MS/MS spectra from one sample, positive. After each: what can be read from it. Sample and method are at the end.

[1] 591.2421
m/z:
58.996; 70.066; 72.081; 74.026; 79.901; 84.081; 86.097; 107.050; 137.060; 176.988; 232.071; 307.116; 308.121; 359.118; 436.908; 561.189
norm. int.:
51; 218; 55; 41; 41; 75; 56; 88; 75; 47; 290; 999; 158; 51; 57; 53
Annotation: Small ions: 107.050 C7H7O+, 86.097 C5H12N+, 84.081 C5H10N+, 72.081 C4H10N+, 70.066 C4H8N+. Commonly read as 70.066 (proline immonium), though other structures fit. No formula scored well. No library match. RT = 8.5 min

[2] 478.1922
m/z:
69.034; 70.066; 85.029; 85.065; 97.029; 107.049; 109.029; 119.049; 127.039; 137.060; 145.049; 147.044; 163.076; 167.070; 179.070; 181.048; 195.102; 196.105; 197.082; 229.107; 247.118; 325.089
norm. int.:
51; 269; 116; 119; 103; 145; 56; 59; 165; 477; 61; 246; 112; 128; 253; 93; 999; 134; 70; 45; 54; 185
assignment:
C4H5O+; -; C4H5O2+; C5H9O+; C5H5O2+; C7H7O+; C6H5O2+; C8H7O+; C6H7O3+; C8H9O2+; C6H9O4+; C9H7O2+; C10H11O2+; C9H11O3+; C10H11O3+; -; C11H15O3+; -; C10H13O4+; -; C11H19O6+; -
Annotation: Tentative composition C20H32NO12+. RT = 8.3 min

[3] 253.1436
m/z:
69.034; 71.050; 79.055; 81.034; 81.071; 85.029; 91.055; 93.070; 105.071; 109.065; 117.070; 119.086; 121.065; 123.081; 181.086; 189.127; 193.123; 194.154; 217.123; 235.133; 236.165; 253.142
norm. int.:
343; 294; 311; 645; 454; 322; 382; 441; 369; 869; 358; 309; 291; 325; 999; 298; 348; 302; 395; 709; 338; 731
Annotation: Mass differences fit 2 H2O to 217.123, C2H4O2 to 193.123, CH2O2 + H2O to 189.127. Small ions: 123.081 C8H11O+, 121.065 C8H9O+, 119.086 C9H11+, 117.070 C9H9+, 109.065 C7H9O+, 105.071 C8H9+, 93.070 C7H9+, 91.055 C7H7+, 85.029 C4H5O2+, 81.071 C6H9+, 81.034 C5H5O+, 79.055 C6H7+. Commonly read as 91.055 (benzyl or tropylium), though other structures fit. No formula scored well. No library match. RT = 8.5 min

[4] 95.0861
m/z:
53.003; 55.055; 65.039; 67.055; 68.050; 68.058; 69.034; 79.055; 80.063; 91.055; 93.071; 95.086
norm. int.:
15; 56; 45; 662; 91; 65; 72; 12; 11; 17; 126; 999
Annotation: Mass differences fit C2H4 to 67.055. Small ions: 93.071 C7H9+. No formula scored well. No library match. RT = 8.2 min

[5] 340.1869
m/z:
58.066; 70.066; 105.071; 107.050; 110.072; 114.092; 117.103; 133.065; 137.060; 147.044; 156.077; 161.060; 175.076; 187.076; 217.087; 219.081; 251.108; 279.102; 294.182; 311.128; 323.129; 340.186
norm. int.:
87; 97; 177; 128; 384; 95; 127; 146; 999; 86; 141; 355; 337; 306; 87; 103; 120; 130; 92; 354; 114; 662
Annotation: Small ions: 156.077 C6H10N3O2+, 117.103 C5H13N2O+, 114.092 C6H12NO+, 110.072 C5H8N3+, 107.050 C7H7O+, 105.071 C8H9+, 70.066 C4H8N+. Commonly read as 110.072 (histidine immonium), though other structures fit. No formula scored well. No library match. RT = 8.2 min

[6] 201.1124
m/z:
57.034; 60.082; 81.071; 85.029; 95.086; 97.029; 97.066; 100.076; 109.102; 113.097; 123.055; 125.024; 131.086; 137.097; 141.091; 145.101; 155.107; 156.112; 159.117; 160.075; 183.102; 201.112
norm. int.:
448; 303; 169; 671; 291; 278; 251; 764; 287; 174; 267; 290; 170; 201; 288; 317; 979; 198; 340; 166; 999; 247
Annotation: Mass differences fit H2O to 183.102, CH2O2 to 155.107, C2H4O2 to 141.091, CH2O2 + H2O to 137.097. Small ions: 155.107 C9H15O2+, 141.091 C8H13O2+, 137.097 C9H13O+, 113.097 C7H13O+, 109.102 C8H13+, 97.066 C6H9O+, 97.029 C5H5O2+, 95.086 C7H11+, 85.029 C4H5O2+, 81.071 C6H9+. Commonly read as 85.029 (the acylcarnitine marker), though other structures fit. No formula scored well. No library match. RT = 8.4 min

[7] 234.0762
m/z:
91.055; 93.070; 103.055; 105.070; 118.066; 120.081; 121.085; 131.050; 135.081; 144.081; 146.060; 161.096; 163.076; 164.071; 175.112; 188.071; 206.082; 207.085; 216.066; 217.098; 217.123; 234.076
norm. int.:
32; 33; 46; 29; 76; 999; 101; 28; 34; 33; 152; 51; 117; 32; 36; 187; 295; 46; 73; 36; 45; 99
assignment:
-; -; C8H7+ loss of C4H5NO4; -; C8H8N+ loss of C4H4O4; C8H10N+ loss of C4H2O4; -; -; -; -; C9H8NO+ loss of C3H4O3; -; C10H11O2+ loss of C2HNO2; -; -; C11H10NO2+ loss of CH2O2; C11H12NO3+ loss of CO; -; C12H10NO3+ loss of H2O; -; -; precursor
Annotation: Tentatively n-carboxyacetyl-d-phenylalanine, O=C(O)CC(=O)NC(Cc1ccccc1)C(=O)O (C12H13NO5, [M+H-H2O]+). Class: Carboxylic acids and derivatives. RT = 8.4 min.
Structure candidates for C12H13NO5 [M+H-H2O]+, most likely first: n-carboxyacetyl-d-phenylalanine, O=C(O)CC(=O)NC(Cc1ccccc1)C(=O)O (0.51); none of these (0.49)

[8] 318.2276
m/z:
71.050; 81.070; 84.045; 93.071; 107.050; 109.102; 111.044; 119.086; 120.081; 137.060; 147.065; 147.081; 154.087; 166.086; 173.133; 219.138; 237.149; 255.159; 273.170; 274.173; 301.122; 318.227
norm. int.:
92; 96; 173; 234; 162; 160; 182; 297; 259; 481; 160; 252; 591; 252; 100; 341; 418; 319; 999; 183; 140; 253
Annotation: Mass differences fit C2H7N to 273.170. Candidate ion formulas, none certain: C16H32NO5+ (score 0.59, explains 70%). Top candidate: [M+H]+ of C16H31NO5. Under C16H32NO5+: assigned ions: 273.170 C14H25O5+, 237.149 C14H21O3+, 219.138 C14H19O2+, 173.133 C13H17+, 166.086 C9H12NO2+, 154.087 C8H12NO2+, 147.081 C10H11O+, 147.065 C6H11O4+, 137.060 C8H9O2+, 120.081 C8H10N+, 119.086 C9H11+, 111.044 C6H7O2+, 109.102 C8H13+, 107.050 C7H7O+, 93.071 C7H9+, 84.045 C4H6NO+, 81.070 C6H9+, 71.050 C4H7O+. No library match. RT = 8.4 min

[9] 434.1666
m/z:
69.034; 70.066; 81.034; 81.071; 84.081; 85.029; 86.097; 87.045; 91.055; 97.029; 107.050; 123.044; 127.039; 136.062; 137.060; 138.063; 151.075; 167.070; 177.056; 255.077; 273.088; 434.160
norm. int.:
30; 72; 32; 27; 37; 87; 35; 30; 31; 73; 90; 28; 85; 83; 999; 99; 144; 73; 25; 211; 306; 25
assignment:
-; -; -; -; -; C4H5O2+; -; -; -; C5H5O2+; C7H7O+; -; C6H7O3+; -; C8H9O2+; -; C9H11O2+; C9H11O3+; -; -; -; -
Annotation: C18H28NO11+; most likely C18H24O11 as [M+NH4]+. No structure assigned. RT = 8.2 min

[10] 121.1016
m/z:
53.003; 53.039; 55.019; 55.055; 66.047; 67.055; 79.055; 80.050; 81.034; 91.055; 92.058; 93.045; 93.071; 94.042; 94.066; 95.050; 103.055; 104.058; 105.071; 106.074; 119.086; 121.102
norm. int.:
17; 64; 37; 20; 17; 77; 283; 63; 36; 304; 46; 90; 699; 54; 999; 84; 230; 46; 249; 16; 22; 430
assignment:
-; C4H5+ loss of C5H8; -; -; -; C5H7+ loss of C4H6; C6H7+ loss of C3H6; -; -; C7H7+ loss of C2H6; -; -; C7H9+ loss of C2H4; -; -; -; -; -; C8H9+ loss of CH4; -; -; precursor
Annotation: The ion is C9H13+. May be an in-source fragment. RT = 8.1 min

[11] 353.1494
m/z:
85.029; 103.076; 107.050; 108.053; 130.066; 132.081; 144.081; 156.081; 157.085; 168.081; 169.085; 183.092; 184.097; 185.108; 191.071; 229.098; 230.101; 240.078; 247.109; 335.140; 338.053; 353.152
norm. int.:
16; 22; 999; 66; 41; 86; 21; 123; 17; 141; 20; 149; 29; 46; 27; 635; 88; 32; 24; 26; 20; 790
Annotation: Candidate ion formulas, none certain: C20H21N2O4+ (score 0.87, explains 84%); C12H25N4O6S+ (score 0.11, explains 87%). Top candidate: [M+H]+ of C20H20N2O4. Under C20H21N2O4+: assigned ions: 229.098 C13H13N2O2+, 185.108 C12H13N2+, 183.092 C12H11N2+, 168.081 C12H10N+, 156.081 C11H10N+, 132.081 C9H10N+, 130.066 C9H8N+, 107.050 C7H7O+. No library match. RT = 8.4 min

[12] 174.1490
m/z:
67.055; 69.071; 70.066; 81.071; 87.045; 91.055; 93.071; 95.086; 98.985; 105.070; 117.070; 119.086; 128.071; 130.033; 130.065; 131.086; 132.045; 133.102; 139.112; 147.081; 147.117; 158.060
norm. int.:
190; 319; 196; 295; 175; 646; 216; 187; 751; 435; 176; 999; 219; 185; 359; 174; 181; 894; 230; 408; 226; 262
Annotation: C9H20NO2+; most likely C9H19NO2 as [M+H]+. No structure assigned. Some main peaks are unassigned, so the spectrum may be mixed. RT = 8.3 min

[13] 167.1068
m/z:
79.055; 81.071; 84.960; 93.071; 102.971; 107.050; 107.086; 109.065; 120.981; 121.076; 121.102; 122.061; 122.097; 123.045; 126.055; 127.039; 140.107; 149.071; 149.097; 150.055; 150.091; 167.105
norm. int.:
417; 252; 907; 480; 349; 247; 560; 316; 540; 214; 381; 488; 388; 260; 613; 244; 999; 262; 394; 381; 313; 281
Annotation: C10H15O2+; most likely C10H14O2 as [M+H]+. No structure assigned. RT = 8.4 min

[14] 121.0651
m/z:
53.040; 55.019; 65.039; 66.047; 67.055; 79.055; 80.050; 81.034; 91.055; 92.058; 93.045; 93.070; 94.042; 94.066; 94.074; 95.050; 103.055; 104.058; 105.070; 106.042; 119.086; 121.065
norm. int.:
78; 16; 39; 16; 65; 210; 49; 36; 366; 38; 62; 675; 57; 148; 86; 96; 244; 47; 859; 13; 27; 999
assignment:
C4H5+ loss of C4H4O; -; C5H5+ loss of C3H4O; -; C5H7+ loss of C3H2O; C6H7+ loss of C2H2O; -; C5H5O+ loss of C3H4; C7H7+ loss of CH2O; -; -; C7H9+ loss of CO; -; -; -; C6H7O+ loss of C2H2; C8H7+ loss of H2O; -; -; -; -; precursor
Annotation: The ion is C8H9O+. RT = 8.4 min

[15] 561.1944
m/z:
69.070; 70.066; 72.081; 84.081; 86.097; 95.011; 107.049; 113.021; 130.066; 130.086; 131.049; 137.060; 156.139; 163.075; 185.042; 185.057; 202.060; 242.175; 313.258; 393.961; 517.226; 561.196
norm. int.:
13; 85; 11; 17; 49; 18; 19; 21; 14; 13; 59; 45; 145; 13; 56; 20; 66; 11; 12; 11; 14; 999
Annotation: Small ions: 156.139 C9H18NO+, 131.049 C9H7O+, 130.066 C9H8N+, 107.049 C7H7O+, 86.097 C5H12N+, 84.081 C5H10N+, 72.081 C4H10N+, 69.070 C5H9+. Commonly read as 86.097 (leucine or isoleucine immonium), though other structures fit. No formula scored well. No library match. RT = 8.4 min

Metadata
Organism or sample type: Cyrtopodium glutiniferum
Mass spectrometer: Q Exactive Plus
Preparation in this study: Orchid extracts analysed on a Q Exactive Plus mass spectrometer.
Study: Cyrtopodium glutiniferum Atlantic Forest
